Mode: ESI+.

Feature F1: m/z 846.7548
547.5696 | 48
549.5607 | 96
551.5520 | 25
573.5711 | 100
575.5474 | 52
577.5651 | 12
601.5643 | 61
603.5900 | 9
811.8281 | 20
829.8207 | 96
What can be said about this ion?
The ion is C53H100NO6+. A better scan would help confirm this. RT 1640 s.

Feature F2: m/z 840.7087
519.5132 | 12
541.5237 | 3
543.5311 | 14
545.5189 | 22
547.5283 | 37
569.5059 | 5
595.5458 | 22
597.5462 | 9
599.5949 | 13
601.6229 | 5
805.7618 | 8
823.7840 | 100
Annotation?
The ion is C53H94NO6+. A better scan would help confirm this. RT 1557 s.

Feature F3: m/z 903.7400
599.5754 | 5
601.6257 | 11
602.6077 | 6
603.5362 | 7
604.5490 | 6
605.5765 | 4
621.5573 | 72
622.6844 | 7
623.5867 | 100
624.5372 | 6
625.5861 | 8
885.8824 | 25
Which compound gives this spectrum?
Ion formula probably C57H100NaO6+. A better scan would help confirm this. RT 1639 s.

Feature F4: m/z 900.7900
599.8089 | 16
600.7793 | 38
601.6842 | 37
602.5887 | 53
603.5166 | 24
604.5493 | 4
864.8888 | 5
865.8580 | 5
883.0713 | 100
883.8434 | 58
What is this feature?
Ion formula probably C57H104NO6+. What was isolated is the M+2 isotope of that ion. RT 1637 s.

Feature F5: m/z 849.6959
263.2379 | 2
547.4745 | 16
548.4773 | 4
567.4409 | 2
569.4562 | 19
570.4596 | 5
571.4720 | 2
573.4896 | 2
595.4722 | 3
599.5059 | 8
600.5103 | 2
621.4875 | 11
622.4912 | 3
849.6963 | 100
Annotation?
Ion formula probably C53H94NaO6+. RT 1607 s.
Annotated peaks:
  m/z 263.2379 C18H31O+
  m/z 547.4745 C35H63O4+
  m/z 573.4896 C37H65O4+
  m/z 599.5059 C39H67O4+
  m/z 621.4875 C39H66NaO4+
  m/z 849.6963 C53H94NaO6+ (precursor)

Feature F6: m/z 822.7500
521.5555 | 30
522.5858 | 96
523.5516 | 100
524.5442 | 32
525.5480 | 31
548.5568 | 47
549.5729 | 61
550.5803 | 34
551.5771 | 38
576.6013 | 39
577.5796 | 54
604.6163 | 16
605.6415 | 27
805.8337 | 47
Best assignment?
Ion formula probably C51H98NO6+. What was isolated is the M+2 isotope of that ion. RT 1631 s.

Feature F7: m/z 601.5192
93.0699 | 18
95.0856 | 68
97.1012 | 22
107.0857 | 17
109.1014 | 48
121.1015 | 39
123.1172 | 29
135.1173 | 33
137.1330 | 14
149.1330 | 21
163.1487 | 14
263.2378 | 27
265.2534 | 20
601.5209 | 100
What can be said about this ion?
Ion formula probably C39H69O4+. RT 1663 s.
Annotated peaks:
  m/z 93.0699 C7H9+
  m/z 95.0856 C7H11+
  m/z 97.1012 C7H13+
  m/z 107.0857 C8H11+
  m/z 109.1014 C8H13+
  m/z 121.1015 C9H13+
  m/z 123.1172 C9H15+
  m/z 135.1173 C10H15+
  m/z 137.1330 C10H17+
  m/z 149.1330 C11H17+
  m/z 163.1487 C12H19+
  m/z 263.2378 C18H31O+
  m/z 265.2534 C18H33O+
  m/z 601.5209 C39H69O4+ (precursor)

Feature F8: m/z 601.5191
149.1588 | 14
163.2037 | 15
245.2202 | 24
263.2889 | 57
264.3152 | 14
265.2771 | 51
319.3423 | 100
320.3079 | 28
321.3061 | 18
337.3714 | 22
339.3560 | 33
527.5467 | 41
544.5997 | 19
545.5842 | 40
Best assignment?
Ion formula probably C39H69O4+. A better scan would help confirm this. RT 1637 s.

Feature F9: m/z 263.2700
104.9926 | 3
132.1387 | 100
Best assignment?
Ion formula probably C14H35N2O2+. RT 1562 s.
Annotated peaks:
  m/z 132.1387 C7H18NO+

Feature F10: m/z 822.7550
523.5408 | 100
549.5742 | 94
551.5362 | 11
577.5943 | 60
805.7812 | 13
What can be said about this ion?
Ion formula probably C51H100NO6+. RT 1659 s.

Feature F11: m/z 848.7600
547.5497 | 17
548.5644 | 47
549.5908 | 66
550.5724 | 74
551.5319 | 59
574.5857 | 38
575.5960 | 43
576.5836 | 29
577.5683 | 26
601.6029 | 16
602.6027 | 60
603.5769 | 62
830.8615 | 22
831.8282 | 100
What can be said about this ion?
Ion formula probably C53H100NO6+. What was isolated is the M+2 isotope of that ion. RT 1633 s.

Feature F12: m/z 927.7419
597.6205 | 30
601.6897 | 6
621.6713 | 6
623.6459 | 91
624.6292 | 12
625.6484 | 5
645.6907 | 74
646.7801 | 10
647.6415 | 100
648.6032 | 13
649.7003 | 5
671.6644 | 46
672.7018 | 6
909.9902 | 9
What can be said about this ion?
The ion is C59H100NaO6+. Likely class: Glycerolipids. A better scan would help confirm this. RT 1629 s.
Annotated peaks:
  m/z 597.6205 C39H81O3+
  m/z 645.6907 C45H89O+

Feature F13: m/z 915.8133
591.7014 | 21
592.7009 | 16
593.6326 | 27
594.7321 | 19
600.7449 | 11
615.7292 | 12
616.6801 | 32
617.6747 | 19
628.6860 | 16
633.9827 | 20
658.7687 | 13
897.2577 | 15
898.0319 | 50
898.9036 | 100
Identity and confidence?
Ion formula probably C57H107N2O6+. This ion alone may not settle the call. RT 1663 s.

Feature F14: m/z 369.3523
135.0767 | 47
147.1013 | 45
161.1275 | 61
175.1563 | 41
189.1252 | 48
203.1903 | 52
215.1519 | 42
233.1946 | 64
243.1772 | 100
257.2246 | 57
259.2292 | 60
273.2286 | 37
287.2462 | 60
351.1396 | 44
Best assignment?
The ion is C27H45+. A better scan would help confirm this. Some main peaks are unassigned, so the spectrum may be mixed. RT 1555 s.

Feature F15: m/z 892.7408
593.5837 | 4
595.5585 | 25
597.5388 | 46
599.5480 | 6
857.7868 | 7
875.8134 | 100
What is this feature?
Ion formula probably C57H98NO6+. Some main peaks are unassigned, so the spectrum may be mixed. RT 1561 s.

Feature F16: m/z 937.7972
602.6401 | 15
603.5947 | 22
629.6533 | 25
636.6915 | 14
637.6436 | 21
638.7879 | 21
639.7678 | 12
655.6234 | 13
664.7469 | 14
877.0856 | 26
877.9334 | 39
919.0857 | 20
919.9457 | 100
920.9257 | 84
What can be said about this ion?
Ion formula probably C59H105N2O6+. This ion alone may not settle the call. RT 1616 s.

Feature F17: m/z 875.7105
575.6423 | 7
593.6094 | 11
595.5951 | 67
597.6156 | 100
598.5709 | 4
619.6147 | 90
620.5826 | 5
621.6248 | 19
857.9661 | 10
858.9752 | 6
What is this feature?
The ion is C55H96NaO6+. A better scan would help confirm this. RT 1618 s.

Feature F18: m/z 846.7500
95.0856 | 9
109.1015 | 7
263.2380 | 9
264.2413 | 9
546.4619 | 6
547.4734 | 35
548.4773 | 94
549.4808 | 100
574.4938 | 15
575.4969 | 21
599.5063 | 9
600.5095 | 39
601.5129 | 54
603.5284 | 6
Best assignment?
The ion is C53H98NO6+. What was isolated is the M+2 isotope of that ion. RT 1605 s.

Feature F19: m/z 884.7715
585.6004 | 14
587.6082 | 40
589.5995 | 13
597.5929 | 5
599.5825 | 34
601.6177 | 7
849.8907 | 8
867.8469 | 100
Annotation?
Ion formula probably C56H102NO6+. RT 1625 s.

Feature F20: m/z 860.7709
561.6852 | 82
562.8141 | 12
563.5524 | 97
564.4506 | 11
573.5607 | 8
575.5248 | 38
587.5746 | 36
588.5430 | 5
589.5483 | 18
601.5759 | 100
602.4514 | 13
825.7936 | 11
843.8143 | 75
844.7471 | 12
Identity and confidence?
Ion formula probably C54H102NO6+. RT 1647 s.

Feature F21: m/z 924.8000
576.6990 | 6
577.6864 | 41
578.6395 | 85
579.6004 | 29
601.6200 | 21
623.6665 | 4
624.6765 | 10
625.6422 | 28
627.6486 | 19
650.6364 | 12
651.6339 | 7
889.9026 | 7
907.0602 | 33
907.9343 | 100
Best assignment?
The ion is C59H106NO6+. A better scan would help confirm this. RT 1644 s.

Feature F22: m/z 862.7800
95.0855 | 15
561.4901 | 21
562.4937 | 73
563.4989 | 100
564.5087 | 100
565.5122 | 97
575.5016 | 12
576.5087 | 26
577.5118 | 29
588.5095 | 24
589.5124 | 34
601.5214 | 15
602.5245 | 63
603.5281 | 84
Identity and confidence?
The ion is C54H102NO6+. What was isolated is the M+2 isotope of that ion. RT 1649 s.

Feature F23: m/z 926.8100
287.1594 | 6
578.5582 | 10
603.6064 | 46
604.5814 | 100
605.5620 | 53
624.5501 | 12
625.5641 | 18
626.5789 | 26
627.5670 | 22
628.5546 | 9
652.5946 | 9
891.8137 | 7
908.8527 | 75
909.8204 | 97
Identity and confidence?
The ion is C59H106NO6+. What was isolated is the M+2 isotope of that ion. RT 1659 s.

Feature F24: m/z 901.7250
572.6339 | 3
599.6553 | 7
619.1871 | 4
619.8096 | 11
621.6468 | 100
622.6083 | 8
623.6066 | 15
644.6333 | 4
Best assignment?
The ion is C57H98NaO6+. A better scan would help confirm this. RT 1612 s.

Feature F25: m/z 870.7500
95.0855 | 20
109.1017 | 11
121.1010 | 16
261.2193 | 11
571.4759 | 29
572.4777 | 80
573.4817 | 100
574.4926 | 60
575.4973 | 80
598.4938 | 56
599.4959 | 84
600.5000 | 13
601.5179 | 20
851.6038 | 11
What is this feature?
Ion formula probably C55H98NO6+. What was isolated is the M+2 isotope of that ion. RT 1582 s.

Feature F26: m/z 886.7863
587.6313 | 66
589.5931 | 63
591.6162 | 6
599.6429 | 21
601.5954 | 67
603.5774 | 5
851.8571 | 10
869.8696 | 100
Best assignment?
Ion formula probably C56H104NO6+. RT 1649 s.

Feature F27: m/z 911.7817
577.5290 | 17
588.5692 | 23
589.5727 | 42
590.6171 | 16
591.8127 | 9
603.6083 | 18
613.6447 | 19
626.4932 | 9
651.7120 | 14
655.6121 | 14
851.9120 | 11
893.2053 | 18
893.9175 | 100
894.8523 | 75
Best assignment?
The ion is C57H103N2O6+. This ion alone may not settle the call. RT 1614 s.

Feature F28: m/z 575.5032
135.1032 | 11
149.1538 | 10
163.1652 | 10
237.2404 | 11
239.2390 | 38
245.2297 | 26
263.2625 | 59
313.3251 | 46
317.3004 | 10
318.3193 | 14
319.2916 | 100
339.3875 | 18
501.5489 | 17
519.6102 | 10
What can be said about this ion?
The ion is C37H67O4+. A better scan would help confirm this. RT 1643 s.

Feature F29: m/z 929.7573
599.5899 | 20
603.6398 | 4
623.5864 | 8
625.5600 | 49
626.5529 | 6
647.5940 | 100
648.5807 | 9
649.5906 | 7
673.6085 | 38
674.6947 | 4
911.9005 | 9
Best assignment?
The ion is C59H102NaO6+. A better scan would help confirm this. RT 1655 s.

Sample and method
Source: Homo sapiens
Instrument: LTQ Velos ETD
Study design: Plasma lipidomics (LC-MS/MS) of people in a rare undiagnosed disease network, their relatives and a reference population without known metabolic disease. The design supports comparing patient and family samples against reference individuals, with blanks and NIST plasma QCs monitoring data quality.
Run details: material: blood plasma; method: LC-MS/MS lipidomics positive mode; clinical group: reference population, no known metabolic disease
Dataset: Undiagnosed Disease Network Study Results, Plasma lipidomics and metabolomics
